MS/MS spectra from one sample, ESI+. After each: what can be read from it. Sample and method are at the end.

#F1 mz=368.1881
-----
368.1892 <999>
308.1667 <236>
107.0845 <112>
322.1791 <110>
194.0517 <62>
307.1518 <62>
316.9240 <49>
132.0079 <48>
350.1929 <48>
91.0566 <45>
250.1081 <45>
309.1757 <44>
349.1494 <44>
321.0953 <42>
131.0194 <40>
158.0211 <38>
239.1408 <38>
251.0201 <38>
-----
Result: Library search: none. Formula candidates: C19H30NO4S+ (55% of fragment height). Mass differences fit CH2O2 to 322.1791. Low-mass fragments fit 107.0845 C8H11+. Retention time: 265 s.

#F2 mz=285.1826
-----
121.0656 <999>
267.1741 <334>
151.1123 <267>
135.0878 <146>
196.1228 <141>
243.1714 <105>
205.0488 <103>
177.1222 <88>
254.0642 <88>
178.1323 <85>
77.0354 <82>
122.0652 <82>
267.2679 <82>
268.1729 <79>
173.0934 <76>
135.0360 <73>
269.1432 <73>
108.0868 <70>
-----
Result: Ion formula probably C17H26NaO2+. A better scan would help confirm this. Retention time: 265 s.

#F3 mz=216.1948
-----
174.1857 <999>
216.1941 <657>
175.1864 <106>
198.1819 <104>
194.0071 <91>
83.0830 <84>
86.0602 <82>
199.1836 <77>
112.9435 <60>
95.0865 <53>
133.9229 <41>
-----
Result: Composition C12H26NO2+; not identified further. A better scan would help confirm this. Retention time: 267 s.

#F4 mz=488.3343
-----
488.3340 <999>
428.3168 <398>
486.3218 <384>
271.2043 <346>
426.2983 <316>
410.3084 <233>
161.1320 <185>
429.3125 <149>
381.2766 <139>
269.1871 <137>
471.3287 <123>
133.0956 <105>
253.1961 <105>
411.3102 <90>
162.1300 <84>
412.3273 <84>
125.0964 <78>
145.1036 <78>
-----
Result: Composition C29H46NO5+; not identified further. A better scan would help confirm this. Retention time: 266 s.

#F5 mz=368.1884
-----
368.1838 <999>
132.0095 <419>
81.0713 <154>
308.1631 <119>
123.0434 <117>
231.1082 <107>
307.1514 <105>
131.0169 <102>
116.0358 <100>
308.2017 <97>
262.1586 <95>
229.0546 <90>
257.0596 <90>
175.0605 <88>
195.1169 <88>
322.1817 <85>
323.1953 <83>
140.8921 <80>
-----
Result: Ion formula probably C19H30NO4S+. Retention time: 266 s.

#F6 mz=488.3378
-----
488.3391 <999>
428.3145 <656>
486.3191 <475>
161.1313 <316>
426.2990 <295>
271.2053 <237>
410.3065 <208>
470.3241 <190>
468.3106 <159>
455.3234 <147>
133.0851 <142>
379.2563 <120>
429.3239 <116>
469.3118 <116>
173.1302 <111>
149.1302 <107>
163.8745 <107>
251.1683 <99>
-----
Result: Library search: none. Formula: undetermined. Mass differences fit H2O to 470.3241, C2H4O2 to 428.3145. Low-mass fragments fit 161.1313 C12H17+, 133.0851 C6H13O3+. Possible markers: 133.0851 (polyethylene glycol unit). Retention time: 266 s.

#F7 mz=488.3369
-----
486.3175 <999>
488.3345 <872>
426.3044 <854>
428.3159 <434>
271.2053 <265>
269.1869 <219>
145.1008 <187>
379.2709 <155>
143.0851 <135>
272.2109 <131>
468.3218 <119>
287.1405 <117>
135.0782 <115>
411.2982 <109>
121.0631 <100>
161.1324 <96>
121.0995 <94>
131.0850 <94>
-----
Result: Ion formula probably C29H46NO5+. Retention time: 268 s.

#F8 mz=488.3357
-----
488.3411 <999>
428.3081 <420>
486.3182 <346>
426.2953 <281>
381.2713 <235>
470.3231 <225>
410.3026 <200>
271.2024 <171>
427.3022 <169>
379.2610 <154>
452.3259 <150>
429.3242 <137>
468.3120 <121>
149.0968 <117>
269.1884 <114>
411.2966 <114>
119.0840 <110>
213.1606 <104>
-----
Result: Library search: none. Formula: undetermined. Mass differences fit H2O to 470.3231. Low-mass fragments fit 119.0840 C9H11+. Retention time: 267 s.

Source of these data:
Sample origin: Homo sapiens
MS platform: maXis impact HD
Preparation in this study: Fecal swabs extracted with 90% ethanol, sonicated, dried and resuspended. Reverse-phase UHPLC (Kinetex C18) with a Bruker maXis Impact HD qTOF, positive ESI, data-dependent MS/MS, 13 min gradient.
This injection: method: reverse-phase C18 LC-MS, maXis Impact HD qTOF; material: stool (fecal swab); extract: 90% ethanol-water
Title: American Gut Phase 1 - Metabolomics
Accession: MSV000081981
